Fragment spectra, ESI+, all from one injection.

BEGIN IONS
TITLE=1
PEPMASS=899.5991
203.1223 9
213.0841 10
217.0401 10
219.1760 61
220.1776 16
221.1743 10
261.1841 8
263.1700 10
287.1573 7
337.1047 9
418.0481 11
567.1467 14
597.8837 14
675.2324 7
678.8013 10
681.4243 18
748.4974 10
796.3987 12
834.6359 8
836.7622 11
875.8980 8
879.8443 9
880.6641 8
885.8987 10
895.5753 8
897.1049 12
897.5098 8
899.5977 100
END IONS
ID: Best ion formula, uncertain: C56H83O9+. This ion alone may not settle the call. RT = 10.1 min

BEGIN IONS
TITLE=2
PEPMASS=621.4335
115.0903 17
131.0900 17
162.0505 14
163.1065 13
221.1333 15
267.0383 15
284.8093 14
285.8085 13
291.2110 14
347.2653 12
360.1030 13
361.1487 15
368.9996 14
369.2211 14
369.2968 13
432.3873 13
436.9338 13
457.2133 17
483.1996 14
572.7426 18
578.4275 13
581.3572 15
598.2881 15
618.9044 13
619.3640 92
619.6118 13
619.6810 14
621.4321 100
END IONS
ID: Mass differences fit HNCO to 578.4275. Fragments with one fitting formula: 163.1065 C6H15N2O3+. No formula scored well. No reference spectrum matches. RT = 10.4 min

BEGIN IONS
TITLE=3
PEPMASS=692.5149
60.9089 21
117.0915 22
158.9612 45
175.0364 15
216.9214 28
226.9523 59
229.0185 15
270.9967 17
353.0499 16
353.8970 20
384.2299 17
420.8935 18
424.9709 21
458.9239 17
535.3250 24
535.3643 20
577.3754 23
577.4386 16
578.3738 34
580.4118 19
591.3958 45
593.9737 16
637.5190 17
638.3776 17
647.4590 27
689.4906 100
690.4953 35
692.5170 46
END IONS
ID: Mass differences fit C2H7N to 647.4590. Fragments with one fitting formula: 117.0915 C6H13O2+. No formula scored well. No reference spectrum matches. RT = 12.6 min

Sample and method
Study organism: Homo sapiens
Mass spectrometer: maXis
Preparation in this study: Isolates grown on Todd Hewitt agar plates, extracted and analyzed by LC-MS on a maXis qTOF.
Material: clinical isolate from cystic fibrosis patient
Medium: Todd Hewitt agar
Study: CF Strains Todd Hewitt Agar
Repository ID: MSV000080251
